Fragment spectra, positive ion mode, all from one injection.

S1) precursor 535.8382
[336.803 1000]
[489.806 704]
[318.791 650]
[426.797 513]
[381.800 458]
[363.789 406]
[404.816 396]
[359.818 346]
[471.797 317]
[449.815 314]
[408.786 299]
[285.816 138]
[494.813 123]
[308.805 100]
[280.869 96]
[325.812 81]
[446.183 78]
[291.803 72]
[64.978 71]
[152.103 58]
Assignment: Reads as inorganic or metal-containing ion. (p = 0.80). Eluted at 709 s.

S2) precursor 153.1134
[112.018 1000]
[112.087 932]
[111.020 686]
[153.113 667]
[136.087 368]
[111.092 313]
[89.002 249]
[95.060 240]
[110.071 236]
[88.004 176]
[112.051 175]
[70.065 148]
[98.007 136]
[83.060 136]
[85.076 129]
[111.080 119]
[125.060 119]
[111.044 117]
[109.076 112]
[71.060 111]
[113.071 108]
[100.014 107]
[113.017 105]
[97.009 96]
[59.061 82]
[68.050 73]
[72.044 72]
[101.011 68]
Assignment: The ion is C7H13N4+. This scan alone may not settle the call. Eluted at 704 s.

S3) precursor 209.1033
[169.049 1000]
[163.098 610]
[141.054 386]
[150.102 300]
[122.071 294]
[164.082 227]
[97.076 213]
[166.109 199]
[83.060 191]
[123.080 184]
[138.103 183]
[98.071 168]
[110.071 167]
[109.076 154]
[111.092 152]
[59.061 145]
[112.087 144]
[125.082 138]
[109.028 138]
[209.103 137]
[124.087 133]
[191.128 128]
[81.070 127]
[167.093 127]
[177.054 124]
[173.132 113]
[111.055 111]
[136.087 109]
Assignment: Tentative composition C9H13N4O2+. This scan alone may not settle the call. (p = 0.76). Eluted at 705 s.
Peak formulas, by exact mass: 59.061 C2H7N2+; 81.070 C6H9+; 83.060 C4H7N2+; 97.076 C5H9N2+; 98.071 C4H8N3+; 109.028 C6H5O2+; 109.076 C6H9N2+; 110.071 C5H8N3+; 111.055 C5H7N2O+; 111.092 C6H11N2+; 112.087 C5H10N3+; 122.071 C6H8N3+; 124.087 C6H10N3+; 125.082 C5H9N4+; 136.087 C7H10N3+; 138.103 C7H12N3+; 150.102 C8H12N3+; 163.098 C8H11N4+; 164.082 C8H10N3O+; 167.093 C7H11N4O+; 209.103 C9H13N4O2+ (precursor)

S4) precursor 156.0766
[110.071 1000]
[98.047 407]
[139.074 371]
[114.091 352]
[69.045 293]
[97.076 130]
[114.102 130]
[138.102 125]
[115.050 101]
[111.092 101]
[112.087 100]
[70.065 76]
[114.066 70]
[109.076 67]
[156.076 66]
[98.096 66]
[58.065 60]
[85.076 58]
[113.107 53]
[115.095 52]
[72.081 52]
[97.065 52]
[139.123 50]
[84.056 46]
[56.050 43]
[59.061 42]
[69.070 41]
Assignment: Tentatively histidine, NC(Cc1c[nH]cn1)C(=O)O (C6H9N3O2, [M+H]+). (p = 0.56). Eluted at 703 s.
Chance of each structure for C6H9N3O2 [M+H]+: 56% histidine, NC(Cc1c[nH]cn1)C(=O)O; 44% not listed
Peak formulas, by exact mass: 56.050 C3H6N+; 58.065 C3H8N+; 59.061 C2H7N2+; 69.045 C3H5N2+; 69.070 C5H9+; 70.065 C4H8N+; 72.081 C4H10N+; 84.056 C3H6N3+; 85.076 C4H9N2+; 97.076 C5H9N2+; 110.071 C5H8N3+; 112.087 C5H10N3+; 114.066 C4H8N3O+; 115.050 C4H7N2O2+; 139.074 C6H9N3O+•; 156.076 C6H10N3O2+ (precursor)

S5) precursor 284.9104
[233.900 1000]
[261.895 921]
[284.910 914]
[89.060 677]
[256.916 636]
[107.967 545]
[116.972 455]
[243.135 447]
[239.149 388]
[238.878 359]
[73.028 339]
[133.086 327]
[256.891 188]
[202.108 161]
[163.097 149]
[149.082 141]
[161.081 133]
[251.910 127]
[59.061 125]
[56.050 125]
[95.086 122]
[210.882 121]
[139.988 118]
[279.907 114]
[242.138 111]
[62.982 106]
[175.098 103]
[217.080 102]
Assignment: Reads as inorganic or metal-containing ion. (p = 0.80). Eluted at 714 s.

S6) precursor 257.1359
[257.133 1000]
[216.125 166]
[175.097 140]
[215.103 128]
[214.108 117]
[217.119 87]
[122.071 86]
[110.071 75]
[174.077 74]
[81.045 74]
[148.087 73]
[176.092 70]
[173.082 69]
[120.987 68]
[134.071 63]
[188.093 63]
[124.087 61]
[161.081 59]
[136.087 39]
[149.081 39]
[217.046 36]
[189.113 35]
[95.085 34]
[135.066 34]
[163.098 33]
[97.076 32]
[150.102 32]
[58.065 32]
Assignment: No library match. No confident formula. By mass alone: 163.098 C8H11N4+, 150.102 C8H12N3+, 148.087 C8H10N3+, 136.087 C7H10N3+, 135.066 C6H7N4+, 134.071 C7H8N3+, 122.071 C6H8N3+, 110.071 C5H8N3+, 97.076 C5H9N2+, 95.085 C7H11+, 81.045 C4H5N2+, 58.065 C3H8N+. Eluted at 709 s.

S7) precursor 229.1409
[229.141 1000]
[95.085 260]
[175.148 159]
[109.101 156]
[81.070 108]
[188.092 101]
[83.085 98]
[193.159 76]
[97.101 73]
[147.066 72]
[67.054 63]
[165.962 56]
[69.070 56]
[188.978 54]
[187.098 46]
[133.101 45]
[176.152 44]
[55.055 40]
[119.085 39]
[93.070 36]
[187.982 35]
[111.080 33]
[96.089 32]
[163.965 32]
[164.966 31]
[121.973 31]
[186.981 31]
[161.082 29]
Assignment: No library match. No confident formula. Eluted at 706 s.

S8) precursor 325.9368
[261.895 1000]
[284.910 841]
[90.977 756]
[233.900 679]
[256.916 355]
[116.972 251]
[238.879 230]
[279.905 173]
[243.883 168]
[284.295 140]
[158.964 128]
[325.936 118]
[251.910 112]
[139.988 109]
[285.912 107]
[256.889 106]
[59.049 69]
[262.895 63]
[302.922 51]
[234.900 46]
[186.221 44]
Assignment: Reads as inorganic or metal-containing ion. (p = 0.80). Eluted at 702 s.

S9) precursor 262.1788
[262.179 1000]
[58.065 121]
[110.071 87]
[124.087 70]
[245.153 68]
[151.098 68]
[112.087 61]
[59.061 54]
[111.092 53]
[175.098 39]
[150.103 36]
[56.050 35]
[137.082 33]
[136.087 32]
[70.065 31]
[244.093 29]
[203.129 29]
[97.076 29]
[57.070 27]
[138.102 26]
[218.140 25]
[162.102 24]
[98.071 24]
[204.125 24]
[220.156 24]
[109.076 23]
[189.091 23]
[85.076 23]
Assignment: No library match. Candidate ion formulas, none certain: C11H25ClN5+, score 0.11. Precursor loses NH3 to 245.153. By mass alone: 151.098 C7H11N4+, 137.082 C6H9N4+, 112.087 C5H10N3+, 98.071 C4H8N3+, 97.076 C5H9N2+, 85.076 C4H9N2+, 70.065 C4H8N+, 59.061 C2H7N2+, 58.065 C3H8N+, 57.070 C4H9+, 56.050 C3H6N+. Eluted at 705 s.

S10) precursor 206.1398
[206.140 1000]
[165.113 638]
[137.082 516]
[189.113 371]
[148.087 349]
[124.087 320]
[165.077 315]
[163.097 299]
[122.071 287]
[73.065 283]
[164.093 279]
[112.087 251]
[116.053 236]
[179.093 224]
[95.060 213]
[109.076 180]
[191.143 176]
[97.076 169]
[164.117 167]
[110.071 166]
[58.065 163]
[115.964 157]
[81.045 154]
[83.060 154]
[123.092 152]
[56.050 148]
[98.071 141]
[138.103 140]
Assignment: Tentative composition C10H16N5+. (p = 0.88). Eluted at 706 s.
Peak formulas, by exact mass: 56.050 C3H6N+; 58.065 C3H8N+; 81.045 C4H5N2+; 83.060 C4H7N2+; 95.060 C5H7N2+; 97.076 C5H9N2+; 98.071 C4H8N3+; 109.076 C6H9N2+; 110.071 C5H8N3+; 112.087 C5H10N3+; 122.071 C6H8N3+; 123.092 C7H11N2+; 124.087 C6H10N3+; 137.082 C6H9N4+; 138.103 C7H12N3+; 148.087 C8H10N3+; 163.097 C8H11N4+; 164.093 C7H10N5+; 164.117 C9H14N3+; 165.113 C8H13N4+; 189.113 C10H13N4+; 206.140 C10H16N5+ (precursor)

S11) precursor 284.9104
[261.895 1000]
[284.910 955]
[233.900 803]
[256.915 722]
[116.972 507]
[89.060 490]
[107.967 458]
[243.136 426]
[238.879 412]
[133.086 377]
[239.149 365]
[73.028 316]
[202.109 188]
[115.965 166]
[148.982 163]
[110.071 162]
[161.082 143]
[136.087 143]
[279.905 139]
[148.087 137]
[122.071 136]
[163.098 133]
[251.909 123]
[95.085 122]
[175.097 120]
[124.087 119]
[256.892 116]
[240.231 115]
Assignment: Reads as inorganic or metal-containing ion. (p = 0.80). Eluted at 703 s.

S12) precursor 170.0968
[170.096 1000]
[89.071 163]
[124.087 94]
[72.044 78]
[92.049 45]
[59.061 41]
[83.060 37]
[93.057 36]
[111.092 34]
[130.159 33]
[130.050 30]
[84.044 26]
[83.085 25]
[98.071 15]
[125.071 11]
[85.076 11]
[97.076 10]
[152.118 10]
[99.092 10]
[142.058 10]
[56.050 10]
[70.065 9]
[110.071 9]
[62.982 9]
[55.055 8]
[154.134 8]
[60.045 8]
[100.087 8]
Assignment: Tentative composition C12H12N+. Eluted at 712 s.

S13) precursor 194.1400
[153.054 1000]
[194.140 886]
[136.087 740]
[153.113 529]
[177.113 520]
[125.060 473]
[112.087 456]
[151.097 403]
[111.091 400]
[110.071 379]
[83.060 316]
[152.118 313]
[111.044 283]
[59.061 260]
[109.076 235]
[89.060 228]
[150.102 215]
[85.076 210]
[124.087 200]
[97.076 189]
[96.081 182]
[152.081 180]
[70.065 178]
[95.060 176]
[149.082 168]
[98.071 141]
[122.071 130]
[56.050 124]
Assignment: Tentative composition C9H16N5+. (p = 0.88). Eluted at 701 s.
Peak formulas, by exact mass: 56.050 C3H6N+; 59.061 C2H7N2+; 70.065 C4H8N+; 83.060 C4H7N2+; 85.076 C4H9N2+; 95.060 C5H7N2+; 96.081 C6H10N+; 97.076 C5H9N2+; 98.071 C4H8N3+; 109.076 C6H9N2+; 110.071 C5H8N3+; 111.091 C6H11N2+; 112.087 C5H10N3+; 122.071 C6H8N3+; 124.087 C6H10N3+; 136.087 C7H10N3+; 149.082 C7H9N4+; 150.102 C8H12N3+; 151.097 C7H11N4+; 152.118 C8H14N3+; 153.113 C7H13N4+; 194.140 C9H16N5+ (precursor)

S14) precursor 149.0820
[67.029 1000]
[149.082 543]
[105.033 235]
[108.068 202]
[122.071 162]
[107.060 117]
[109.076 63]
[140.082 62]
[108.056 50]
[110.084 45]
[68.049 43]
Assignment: Ion C7H9N4+, likely [M+H]+ of C7H8N4; structure open. (p = 0.80). Eluted at 700 s.
Chance of each structure for C7H8N4 [M+H]+: 9% (4,6-Dimethylpyrimidin-2-yl)cyanamide, Cc1cc(C)nc(NC#N)n1; 9% (2,6-dimethylpyrimidin-4-yl)cyanamide, Cc1cc(NC#N)nc(C)n1; 6% 5,7-dimethyl-[1,2,4]triazolo[1,5-a]pyrimidine, Cc1cc(C)n2ncnc2n1; 76% not listed
Peak formulas, by exact mass: 67.029 C3H3N2+; 68.049 C4H6N+; 107.060 C6H7N2+; 108.056 C5H6N3+; 108.068 C6H8N2+•; 109.076 C6H9N2+; 122.071 C6H8N3+; 149.082 C7H9N4+ (precursor)

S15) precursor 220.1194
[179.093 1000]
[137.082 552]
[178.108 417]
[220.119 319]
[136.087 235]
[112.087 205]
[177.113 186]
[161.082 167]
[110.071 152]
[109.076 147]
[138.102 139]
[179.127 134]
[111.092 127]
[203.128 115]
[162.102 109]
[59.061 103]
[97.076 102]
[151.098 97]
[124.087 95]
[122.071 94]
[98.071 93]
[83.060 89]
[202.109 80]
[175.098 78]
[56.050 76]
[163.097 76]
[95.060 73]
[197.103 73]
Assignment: Tentative composition C10H14N5O+. (p = 0.69). Eluted at 699 s.
Peak formulas, by exact mass: 56.050 C3H6N+; 59.061 C2H7N2+; 83.060 C4H7N2+; 95.060 C5H7N2+; 97.076 C5H9N2+; 98.071 C4H8N3+; 109.076 C6H9N2+; 110.071 C5H8N3+; 111.092 C6H11N2+; 112.087 C5H10N3+; 122.071 C6H8N3+; 124.087 C6H10N3+; 136.087 C7H10N3+; 137.082 C6H9N4+; 138.102 C7H12N3+; 151.098 C7H11N4+; 161.082 C8H9N4+; 162.102 C9H12N3+; 163.097 C8H11N4+; 175.098 C9H11N4+; 178.108 C8H12N5+; 179.093 C8H11N4O+; 202.109 C10H12N5+; 220.119 C10H14N5O+ (precursor)

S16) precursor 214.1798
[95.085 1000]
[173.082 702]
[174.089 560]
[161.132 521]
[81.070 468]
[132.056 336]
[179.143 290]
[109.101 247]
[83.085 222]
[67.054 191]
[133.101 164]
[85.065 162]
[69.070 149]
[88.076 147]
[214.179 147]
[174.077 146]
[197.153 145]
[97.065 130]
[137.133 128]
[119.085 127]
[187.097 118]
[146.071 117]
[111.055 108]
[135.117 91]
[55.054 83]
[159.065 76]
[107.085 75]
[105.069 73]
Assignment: Ion C12H24NO2+, likely [M+NH4]+ of C12H20O2; structure open. (p = 0.76). Eluted at 697 s.
Peak formulas, by exact mass: 55.054 C4H7+; 67.054 C5H7+; 69.070 C5H9+; 81.070 C6H9+; 83.085 C6H11+; 85.065 C5H9O+; 95.085 C7H11+; 97.065 C6H9O+; 105.069 C8H9+; 107.085 C8H11+; 109.101 C8H13+; 119.085 C9H11+; 133.101 C10H13+; 135.117 C10H15+; 137.133 C10H17+; 161.132 C12H17+; 179.143 C12H19O+; 197.153 C12H21O2+; 214.179 C12H24NO2+ (precursor)

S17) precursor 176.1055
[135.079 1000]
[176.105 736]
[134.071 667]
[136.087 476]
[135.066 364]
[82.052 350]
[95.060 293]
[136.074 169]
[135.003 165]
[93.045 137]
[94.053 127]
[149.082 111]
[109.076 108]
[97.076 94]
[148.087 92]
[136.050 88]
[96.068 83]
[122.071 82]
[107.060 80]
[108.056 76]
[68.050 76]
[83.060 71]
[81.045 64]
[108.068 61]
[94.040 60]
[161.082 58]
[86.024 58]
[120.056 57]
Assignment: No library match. No confident formula. By mass alone: 161.082 C8H9N4+, 149.082 C7H9N4+, 148.087 C8H10N3+, 136.087 C7H10N3+, 135.066 C6H7N4+, 134.071 C7H8N3+, 122.071 C6H8N3+, 120.056 C6H6N3+, 109.076 C6H9N2+, 108.056 C5H6N3+, 107.060 C6H7N2+, 68.050 C4H6N+. Eluted at 703 s.

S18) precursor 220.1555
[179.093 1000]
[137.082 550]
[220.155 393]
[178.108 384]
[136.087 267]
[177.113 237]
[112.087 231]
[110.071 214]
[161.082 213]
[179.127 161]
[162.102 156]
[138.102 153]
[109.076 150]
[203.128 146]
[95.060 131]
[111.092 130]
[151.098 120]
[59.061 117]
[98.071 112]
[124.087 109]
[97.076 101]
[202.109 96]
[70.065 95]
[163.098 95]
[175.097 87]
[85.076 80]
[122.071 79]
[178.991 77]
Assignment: Tentative composition C11H18N5+. (p = 0.52). Eluted at 707 s.
Peak formulas, by exact mass: 59.061 C2H7N2+; 70.065 C4H8N+; 85.076 C4H9N2+; 95.060 C5H7N2+; 97.076 C5H9N2+; 98.071 C4H8N3+; 109.076 C6H9N2+; 110.071 C5H8N3+; 111.092 C6H11N2+; 112.087 C5H10N3+; 122.071 C6H8N3+; 124.087 C6H10N3+; 136.087 C7H10N3+; 137.082 C6H9N4+; 138.102 C7H12N3+; 151.098 C7H11N4+; 161.082 C8H9N4+; 162.102 C9H12N3+; 163.098 C8H11N4+; 175.097 C9H11N4+; 178.108 C8H12N5+; 203.128 C11H15N4+; 220.155 C11H18N5+ (precursor)

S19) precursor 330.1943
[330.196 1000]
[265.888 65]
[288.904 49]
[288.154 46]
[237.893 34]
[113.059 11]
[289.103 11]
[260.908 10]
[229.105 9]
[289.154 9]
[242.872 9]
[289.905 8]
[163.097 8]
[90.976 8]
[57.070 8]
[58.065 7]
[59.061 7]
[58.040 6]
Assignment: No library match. No confident formula. By mass alone: 113.059 C6H9O2+, 59.061 C2H7N2+, 58.065 C3H8N+, 57.070 C4H9+. Eluted at 714 s.

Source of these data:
Source given for the study: built environment
Acquired on: Q Exactive
Run details: surface location: floor_Office; extract: 50% ethanol; material: linoleum surface swab; method: C18 positive ESI Q Exactive Plus; setting: research building
Data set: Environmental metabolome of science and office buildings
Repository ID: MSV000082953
